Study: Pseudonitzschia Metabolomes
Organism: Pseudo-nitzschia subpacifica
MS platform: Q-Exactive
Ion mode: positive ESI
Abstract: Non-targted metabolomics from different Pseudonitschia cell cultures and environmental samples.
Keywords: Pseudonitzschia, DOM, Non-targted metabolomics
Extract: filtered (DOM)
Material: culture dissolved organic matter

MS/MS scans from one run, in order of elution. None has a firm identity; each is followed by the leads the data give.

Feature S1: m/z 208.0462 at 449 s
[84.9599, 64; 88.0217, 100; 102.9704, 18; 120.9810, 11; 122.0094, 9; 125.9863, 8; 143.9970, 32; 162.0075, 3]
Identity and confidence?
C7H14NO2S2+; most likely C7H13NO2S2 as [M+H]+. No structure assigned. Some main peaks are unassigned, so the spectrum may be mixed.

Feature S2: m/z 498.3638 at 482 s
[84.8767, 3; 87.0442, 42 "C4H7O2+"; 87.0811, 4 "C5H11O+"; 88.0117, 3; 88.0478, 5; 97.0649, 18 "C6H9O+"; 99.0808, 4 "C6H11O+"; 101.0597, 28 "C5H9O2+"; 103.0759, 5 "C5H11O2+"; 115.0755, 89 "C6H11O2+"; 117.0910, 100 "C6H13O2+"; 123.0803, 3; 131.9657, 3; 134.1311, 3; 163.8417, 3; 168.1668, 3; 175.1331, 42 "C9H19O3+"; 233.1753, 8 "C12H25O4+"; 402.4603, 4; 447.3487, 14; 498.3604, 4 "C24H52NO9+ precursor"]
Identity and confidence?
C24H52NO9+; most likely C24H48O9 as [M+NH4]+. No structure assigned. Confidence 0.89.

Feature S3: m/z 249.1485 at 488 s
[95.0855, 20 "C7H11+"; 105.0701, 6 "C8H9+"; 107.0855, 17 "C8H11+"; 109.1014, 7 "C8H13+"; 111.0441, 7 "C6H7O2+"; 111.0809, 7 "C7H11O+"; 115.1117, 7 "C7H15O+"; 119.0859, 31 "C9H11+"; 121.1014, 15 "C9H13+"; 122.0718, 7; 123.0802, 13 "C8H11O+"; 133.1015, 17 "C10H13+"; 137.0964, 6 "C9H13O+"; 145.1012, 7 "C11H13+"; 147.0810, 15 "C10H11O+"; 147.1171, 14 "C11H15+"; 159.1173, 6 "C12H15+ loss of C3H6O3"; 161.0958, 6 "C11H13O+ loss of C4H8O2"; 161.1327, 13 "C12H17+ loss of C3H4O3"; 171.1169, 6 "C13H15+ loss of C2H6O3"; 173.1322, 17 "C13H17+ loss of C2H4O3"; 175.1117, 18 "C12H15O+ loss of C3H6O2"; 185.1324, 7 "C14H17+ loss of CH2O2 + H2O"; 189.0909, 6 "C12H13O2+ loss of C3H8O"; 189.1280, 27 "C13H17O+ loss of C2H4O2"; 189.1634, 22; 191.1431, 6 "C13H19O+ loss of C2H2O2"; 203.1433, 29 "C14H19O+ loss of CH2O2"; 203.1791, 5; 207.1007, 5; 207.1742, 20; 213.1648, 6; 231.1019, 7; 231.1383, 30 "C15H19O2+ loss of H2O"; 231.1746, 56; 249.1495, 100 "C15H21O3+ precursor"]
What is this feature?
C15H21O3+; most likely C15H20O3 as [M+H]+. No structure assigned. Class: Prenol lipids. Confidence 0.91.

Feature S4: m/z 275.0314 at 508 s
[84.9599, 2; 88.0217, 80 "C3H6NS+"; 91.0540, 2; 95.0851, 2; 100.0755, 4 "C5H10NO+"; 107.0855, 2; 133.1019, 3; 137.8921, 2; 145.1014, 4; 154.0296, 4 "C5H9NNaOS+"; 155.0371, 13; 159.0809, 3; 159.1166, 3; 173.1330, 3; 187.0097, 23; 187.1118, 2; 201.1286, 2; 210.9507, 12; 215.1447, 3; 217.1606, 2; 223.0277, 2; 228.9603, 2; 229.1223, 4; 234.1095, 2; 257.1540, 2; 275.0318, 100 "C8H16N2NaOS3+ precursor"]
Best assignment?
C8H16N2NaOS3+; most likely C8H16N2OS3 as [M+Na]+. No structure assigned. This ion alone may not settle the call. Confidence 0.81.

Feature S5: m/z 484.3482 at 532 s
[87.0442, 10 "C4H7O2+"; 89.0600, 3; 101.0598, 100 "C5H9O2+"; 117.0911, 14 "C6H13O2+"; 175.1334, 5 "C9H19O3+"]
Best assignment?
C23H50NO9+; most likely C23H46O9 as [M+NH4]+. No structure assigned. Confidence 0.85.

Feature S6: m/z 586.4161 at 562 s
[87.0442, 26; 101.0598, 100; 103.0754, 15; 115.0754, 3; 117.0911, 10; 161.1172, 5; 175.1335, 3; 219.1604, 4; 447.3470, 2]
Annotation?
Small ions: 161.1172 C8H17O3+, 117.0911 C6H13O2+, 103.0754 C5H11O2+, 101.0598 C5H9O2+, 87.0442 C4H7O2+.

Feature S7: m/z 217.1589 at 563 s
[80.9480, 33; 83.0493, 4 "C5H7O+"; 90.9769, 5; 95.0857, 5 "C7H11+"; 105.0700, 7 "C8H9+"; 107.0855, 7 "C8H11+"; 111.0444, 4; 119.0856, 16 "C9H11+ loss of C6H10O"; 123.0806, 4 "C8H11O+ loss of C7H10"; 131.0858, 14 "C10H11+ loss of C5H10O"; 133.1015, 16 "C10H13+ loss of C5H8O"; 143.0857, 6 "C11H11+ loss of C4H10O"; 145.1013, 7 "C11H13+ loss of C4H8O"; 147.0804, 6 "C10H11O+ loss of C5H10"; 147.1171, 6 "C11H15+ loss of C4H6O"; 151.9380, 5; 152.9389, 6; 155.0707, 7; 156.0935, 4 "C12H12+•"; 157.1013, 19 "C12H13+ loss of C3H8O"; 159.0806, 4 "C11H11O+ loss of C4H10"; 159.1171, 22 "C12H15+ loss of C3H6O"; 161.0966, 13 "C11H13O+ loss of C4H8"; 171.1167, 23 "C13H15+ loss of C2H6O"; 173.0810, 5; 173.1326, 16 "C13H17+ loss of C2H4O"; 174.1048, 5 "C12H14O+•"; 175.0758, 4; 175.1118, 21 "C12H15O+ loss of C3H6"; 175.1479, 5 "C13H19+ loss of C2H2O"; 184.1248, 4 "C14H16+•"; 189.1281, 6 "C13H17O+ loss of C2H4"; 193.8905, 5; 199.1117, 6; 199.1482, 28 "C15H19+ loss of H2O"; 217.1591, 100 "C15H21O+ precursor"]
What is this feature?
Composition C15H21O+; not identified further. Confidence 1.00.

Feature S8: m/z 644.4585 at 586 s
[87.0442, 96 "C4H7O2+"; 89.0598, 3; 101.0598, 100 "C5H9O2+"; 103.0754, 48 "C5H11O2+"; 115.0756, 3; 117.0910, 10 "C6H13O2+"; 133.0859, 2; 145.0856, 2; 161.1179, 15 "C8H17O3+"; 219.1600, 3; 447.3477, 2]
Which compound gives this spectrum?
Tentative composition C31H66NO12+. The call may need more than this one scan. Confidence 0.69.

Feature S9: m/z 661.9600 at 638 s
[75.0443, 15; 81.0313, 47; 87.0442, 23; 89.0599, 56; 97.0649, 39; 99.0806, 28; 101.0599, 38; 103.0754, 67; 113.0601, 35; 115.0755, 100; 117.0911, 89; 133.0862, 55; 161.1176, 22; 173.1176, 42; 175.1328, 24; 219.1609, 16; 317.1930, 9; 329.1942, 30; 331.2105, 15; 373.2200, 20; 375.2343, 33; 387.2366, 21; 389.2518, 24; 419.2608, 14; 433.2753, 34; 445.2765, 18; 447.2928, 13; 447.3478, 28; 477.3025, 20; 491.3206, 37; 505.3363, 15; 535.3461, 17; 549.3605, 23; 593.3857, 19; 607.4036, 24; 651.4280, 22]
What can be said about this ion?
Small ions: 173.1176 C9H17O3+, 161.1176 C8H17O3+, 133.0862 C6H13O3+, 117.0911 C6H13O2+, 115.0755 C6H11O2+, 113.0601 C6H9O2+, 103.0754 C5H11O2+, 101.0599 C5H9O2+, 99.0806 C6H11O+, 97.0649 C6H9O+, 89.0599 C4H9O2+, 87.0442 C4H7O2+, 75.0443 C3H7O2+. Often a marker: 133.0862 (polyethylene glycol unit), 89.0599 (polyethylene glycol unit); isomers are possible.

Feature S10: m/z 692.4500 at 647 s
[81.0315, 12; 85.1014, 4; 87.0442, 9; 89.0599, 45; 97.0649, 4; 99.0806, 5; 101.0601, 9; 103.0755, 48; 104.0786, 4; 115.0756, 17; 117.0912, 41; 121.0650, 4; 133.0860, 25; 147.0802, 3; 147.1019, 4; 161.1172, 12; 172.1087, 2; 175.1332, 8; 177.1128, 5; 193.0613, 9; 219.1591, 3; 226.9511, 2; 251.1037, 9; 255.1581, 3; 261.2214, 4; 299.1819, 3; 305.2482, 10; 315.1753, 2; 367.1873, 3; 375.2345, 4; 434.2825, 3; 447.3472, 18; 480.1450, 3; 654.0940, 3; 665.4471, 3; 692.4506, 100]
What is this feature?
Tentative formulas, best first: C35H67NO10P+, score 0.69; C37H62N3O9+, score 0.09. If C35H67NO10P+: peaks explained: 447.3472 C28H47O4+, 367.1873 C16H32O7P+, 315.1753 C23H23O+, 305.2482 C20H33O2+, 261.2214 C18H29O+, 251.1037 C10H20O5P+, 219.1591 C11H23O4+, 175.1332 C9H19O3+, 161.1172 C8H17O3+, 147.1019 C7H15O3+, 147.0802 C10H11O+, 121.0650 C8H9O+, 117.0912 C6H13O2+, 115.0756 C6H11O2+, 103.0755 C5H11O2+, 101.0601 C5H9O2+, 99.0806 C6H11O+, 97.0649 C6H9O+, 87.0442 C4H7O2+, 85.1014 C6H13+.

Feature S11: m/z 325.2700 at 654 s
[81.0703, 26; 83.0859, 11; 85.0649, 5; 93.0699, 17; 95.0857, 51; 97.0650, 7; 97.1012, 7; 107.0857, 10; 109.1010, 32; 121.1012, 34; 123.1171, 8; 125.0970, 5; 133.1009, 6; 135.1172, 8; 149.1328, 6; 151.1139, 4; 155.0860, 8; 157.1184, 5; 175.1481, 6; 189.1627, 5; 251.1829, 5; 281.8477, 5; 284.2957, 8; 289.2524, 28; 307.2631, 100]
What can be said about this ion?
Small ions: 123.1171 C9H15+, 121.1012 C9H13+, 109.1010 C8H13+, 107.0857 C8H11+, 97.1012 C7H13+, 97.0650 C6H9O+, 95.0857 C7H11+, 93.0699 C7H9+, 85.0649 C5H9O+, 83.0859 C6H11+, 81.0703 C6H9+.

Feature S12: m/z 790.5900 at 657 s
[87.0443, 15 "C4H7O2+"; 89.0599, 100 "C4H9O2+"; 101.0599, 3; 103.0755, 5 "C5H11O2+"; 115.0758, 7 "C6H11O2+"; 117.0910, 7 "C6H13O2+"; 131.0705, 5 "C6H11O3+"; 133.0861, 68 "C6H13O3+"; 161.1176, 3; 173.1179, 4; 175.0972, 3; 177.1124, 20 "C8H17O4+"; 221.1384, 4; 447.3466, 4; 591.3619, 7 "C26H55O14+"; 790.5905, 4 "C39H84NO14+ precursor"]
Which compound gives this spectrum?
C39H84NO14+; most likely C39H80O14 as [M+NH4]+. No structure assigned. Class: Organooxygen compounds. Confidence 0.75.
Structure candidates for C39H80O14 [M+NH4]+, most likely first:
- CCCCCCCCCCCCCOCCOCCOCCOCCOCCOCCOCCOCCOCCOCCOCCOCCOCCO 0.30
- CCCCCCCCCCCC(C)OCCOCCOCCOCCOCCOCCOCCOCCOCCOCCOCCOCCOCCO (in silico) 0.04
- CC(C)CCCCCCCCCCOCCOCCOCCOCCOCCOCCOCCOCCOCCOCCOCCOCCOCCO 0.04
- none of these 0.62

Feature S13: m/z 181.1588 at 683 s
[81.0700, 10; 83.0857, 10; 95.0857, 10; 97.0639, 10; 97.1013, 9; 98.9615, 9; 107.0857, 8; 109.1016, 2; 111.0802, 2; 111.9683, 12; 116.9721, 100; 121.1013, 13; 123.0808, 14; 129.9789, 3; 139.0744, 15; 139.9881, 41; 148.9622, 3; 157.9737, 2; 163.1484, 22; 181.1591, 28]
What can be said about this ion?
Composition C12H21O+; not identified further. Some main peaks are unassigned, so the spectrum may be mixed.

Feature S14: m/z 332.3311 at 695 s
[91.0543, 38 "C7H7+"; 240.2690, 24 "C16H34N+ loss of C7H8"; 332.3314, 100 "C23H42N+ precursor"]
What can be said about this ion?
Tentatively Benzyl-dimethyl-tetradecylammonium, CCCCCCCCCCCCCC[N+](C)(C)Cc1ccccc1 or a related isomer (C23H42N, [M]+). Class: Benzene and substituted derivatives. Confidence 0.64.
Structure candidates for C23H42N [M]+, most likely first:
- Benzyl-dimethyl-tetradecylammonium, CCCCCCCCCCCCCC[N+](C)(C)Cc1ccccc1 0.32
- none of these 0.68

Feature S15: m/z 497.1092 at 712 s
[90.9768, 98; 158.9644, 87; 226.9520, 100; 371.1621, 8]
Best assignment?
Reads as inorganic or metal-containing ion. Confidence 0.80.
